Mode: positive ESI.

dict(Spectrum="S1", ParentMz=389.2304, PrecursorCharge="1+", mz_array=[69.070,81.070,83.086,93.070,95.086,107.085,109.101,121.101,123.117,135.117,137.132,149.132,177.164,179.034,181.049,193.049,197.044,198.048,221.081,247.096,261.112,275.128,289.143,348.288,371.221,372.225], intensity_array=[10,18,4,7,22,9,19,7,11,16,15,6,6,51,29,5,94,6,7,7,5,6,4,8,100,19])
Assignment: Ion C23H33O5+, likely [M+H]+ of C23H32O5; structure open. Estimated probability 0.81. RT = 458 s.
Fragment ions: 69.070: C5H9+; 81.070: C6H9+; 83.086: C6H11+; 93.070: C7H9+; 95.086: C7H11+; 107.085: C8H11+; 109.101: C8H13+; 123.117: C9H15+; 135.117: C10H15+; 137.132: C10H17+; 149.132: C11H17+; 177.164: C13H21+; 179.034: C9H7O4+; 181.049: C9H9O4+; 193.049: C10H9O4+; 197.044: C9H9O5+; 221.081: C12H13O4+; 247.096: C14H15O4+; 261.112: C15H17O4+; 275.128: C16H19O4+; 289.143: C17H21O4+; 371.221: C23H31O4+

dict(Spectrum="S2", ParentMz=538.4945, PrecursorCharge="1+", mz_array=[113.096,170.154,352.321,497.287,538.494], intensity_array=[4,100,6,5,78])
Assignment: Ion C32H64N3O3+, likely [M+H]+ of C32H63N3O3; structure open. Estimated probability 0.83. RT = 435 s.
Fragment ions: 113.096: C7H13O+; 170.154: C10H20NO+; 352.321: C22H42NO2+; 538.494: C32H64N3O3+ precursor

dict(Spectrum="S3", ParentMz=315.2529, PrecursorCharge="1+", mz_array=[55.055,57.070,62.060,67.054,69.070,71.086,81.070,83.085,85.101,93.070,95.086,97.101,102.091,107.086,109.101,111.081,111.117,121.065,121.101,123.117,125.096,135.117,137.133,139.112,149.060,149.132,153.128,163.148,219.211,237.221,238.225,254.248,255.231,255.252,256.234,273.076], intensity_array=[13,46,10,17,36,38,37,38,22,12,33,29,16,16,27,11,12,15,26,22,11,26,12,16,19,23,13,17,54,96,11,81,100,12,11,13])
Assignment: Ion C18H35O4+, likely [M+H]+ of C18H34O4; structure open. Estimated probability 0.97. RT = 441 s.
Fragment ions: 55.055: C4H7+; 57.070: C4H9+; 67.054: C5H7+; 69.070: C5H9+; 71.086: C5H11+; 81.070: C6H9+; 83.085: C6H11+; 85.101: C6H13+; 93.070: C7H9+; 95.086: C7H11+; 97.101: C7H13+; 107.086: C8H11+; 109.101: C8H13+; 111.081: C7H11O+; 111.117: C8H15+; 121.065: C8H9O+; 123.117: C9H15+; 125.096: C8H13O+; 135.117: C10H15+; 137.133: C10H17+; 139.112: C9H15O+; 149.132: C11H17+; 153.128: C10H17O+; 163.148: C12H19+; 219.211: C16H27+; 237.221: C16H29O+

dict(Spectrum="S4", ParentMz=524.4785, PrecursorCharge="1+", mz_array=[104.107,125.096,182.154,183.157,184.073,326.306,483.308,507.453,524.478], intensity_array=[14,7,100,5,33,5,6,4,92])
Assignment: Low-mass fragments fit 125.096 C8H13O+, 104.107 C5H14NO+. Formula: undetermined. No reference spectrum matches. RT = 435 s

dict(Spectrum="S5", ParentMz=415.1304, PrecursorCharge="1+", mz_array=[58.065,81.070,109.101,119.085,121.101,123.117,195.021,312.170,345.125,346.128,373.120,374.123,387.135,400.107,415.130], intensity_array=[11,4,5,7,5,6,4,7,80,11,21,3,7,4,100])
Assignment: [M+H]+ of C23H23ClO5; a weak lead is CCC(C)C=C(C)C=CC1=CC2=C(Cl)C3=C(C(C)=O)C(=O)OC3(C)C(=O)C2=CO1 or something close to it. Estimated probability 0.50. RT = 449 s.
Ranked candidates for C23H23ClO5 [M+H]+: CCC(C)C=C(C)C=CC1=CC2=C(Cl)C3=C(C(C)=O)C(=O)OC3(C)C(=O)C2=CO1: 0.20; Rubrorotiorin, CCC(C)C=C(C)C=CC1=CC2=C(Cl)C(=O)C3(C)OC(=O)C(C(C)=O)=C3C2=CO1: 0.19; other: 0.61
Fragment ions: 81.070: C6H9+; 109.101: C8H13+; 119.085: C9H11+; 123.117: C9H15+; 195.021: C10H8ClO2+; 345.125: C20H22ClO3+; 373.120: C21H22ClO4+; 387.135: C22H24ClO4+; 415.130: C23H24ClO5+ precursor

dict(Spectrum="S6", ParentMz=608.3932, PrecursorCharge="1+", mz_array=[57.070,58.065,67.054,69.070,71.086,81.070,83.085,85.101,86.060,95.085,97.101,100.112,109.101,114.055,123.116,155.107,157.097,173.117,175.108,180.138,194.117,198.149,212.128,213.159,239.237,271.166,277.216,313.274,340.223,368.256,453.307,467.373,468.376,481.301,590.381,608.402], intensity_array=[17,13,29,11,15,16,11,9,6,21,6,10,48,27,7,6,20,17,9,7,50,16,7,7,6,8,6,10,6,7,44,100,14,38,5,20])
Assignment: Likely the lipid PE 25:1;O (C30H58NO9P, [M+H]+). Estimated probability 0.72. RT = 446 s.
Fragment ions: 57.070: C4H9+; 58.065: C3H8N+; 67.054: C5H7+; 69.070: C5H9+; 71.086: C5H11+; 81.070: C6H9+; 83.085: C6H11+; 85.101: C6H13+; 86.060: C4H8NO+; 95.085: C7H11+; 97.101: C7H13+; 100.112: C6H14N+; 109.101: C8H13+; 114.055: C5H8NO2+; 123.116: C9H15+; 155.107: C9H15O2+; 173.117: C9H17O3+; 180.138: C11H18NO+; 194.117: C11H16NO2+; 198.149: C11H20NO2+; 212.128: C11H18NO3+; 239.237: C16H31O+; 277.216: C18H29O2+; 313.274: C19H37O3+; 368.256: C17H39NO5P+; 467.373: C28H51O5+; 590.381: C30H57NO8P+

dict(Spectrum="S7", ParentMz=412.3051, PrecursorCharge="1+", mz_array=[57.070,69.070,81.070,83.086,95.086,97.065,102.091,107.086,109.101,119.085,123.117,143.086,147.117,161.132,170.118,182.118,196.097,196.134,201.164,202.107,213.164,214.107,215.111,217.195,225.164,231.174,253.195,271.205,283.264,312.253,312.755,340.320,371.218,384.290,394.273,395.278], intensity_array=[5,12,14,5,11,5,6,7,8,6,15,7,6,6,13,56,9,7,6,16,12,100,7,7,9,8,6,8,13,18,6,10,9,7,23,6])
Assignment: Best ion formula, uncertain: C23H42NO5+. Another ion of the same compound would help confirm this. Estimated probability 0.62. RT = 432 s.
Fragment ions: 57.070: C4H9+; 69.070: C5H9+; 81.070: C6H9+; 83.086: C6H11+; 95.086: C7H11+; 97.065: C6H9O+; 102.091: C5H12NO+; 107.086: C8H11+; 109.101: C8H13+; 119.085: C9H11+; 123.117: C9H15+; 143.086: C11H11+; 147.117: C11H15+; 161.132: C12H17+; 170.118: C9H16NO2+; 182.118: C10H16NO2+; 196.097: C10H14NO3+; 196.134: C11H18NO2+; 201.164: C15H21+; 202.107: C9H16NO4+; 213.164: C16H21+; 214.107: C10H16NO4+; 217.195: C16H25+; 225.164: C17H21+; 283.264: C18H35O2+; 312.253: C18H34NO3+; 340.320: C21H42NO2+

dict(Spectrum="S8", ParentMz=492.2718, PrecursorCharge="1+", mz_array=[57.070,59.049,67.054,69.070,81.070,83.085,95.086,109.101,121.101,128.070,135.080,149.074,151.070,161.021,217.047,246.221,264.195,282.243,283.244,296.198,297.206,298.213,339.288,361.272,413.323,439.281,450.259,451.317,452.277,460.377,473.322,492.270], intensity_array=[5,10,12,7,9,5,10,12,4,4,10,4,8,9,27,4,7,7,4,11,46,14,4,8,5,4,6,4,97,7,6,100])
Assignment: Best ion formula, uncertain: C28H39NNaO5+. Another ion of the same compound would help confirm this. Estimated probability 0.81. RT = 442 s.
Fragment ions: 57.070: C4H9+; 59.049: C3H7O+; 67.054: C5H7+; 69.070: C5H9+; 81.070: C6H9+; 83.085: C6H11+; 95.086: C7H11+; 109.101: C8H13+; 128.070: C6H10NO2+; 135.080: C9H11O+; 161.021: C7H6NaO3+; 217.047: C10H10NaO4+; 264.195: C16H26NO2+; 282.243: C17H32NO2+; 296.198: C18H27NNaO+; 297.206: C17H29O4+; 492.270: C28H39NNaO5+ precursor

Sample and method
Source: Alternaria
MS platform: Q Exactive
Extract: ethyl acetate
Method: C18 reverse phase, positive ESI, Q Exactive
Material: fungal culture extract
Time: 3 weeks
Data set: Chemical and Genetic Fungal Diversity
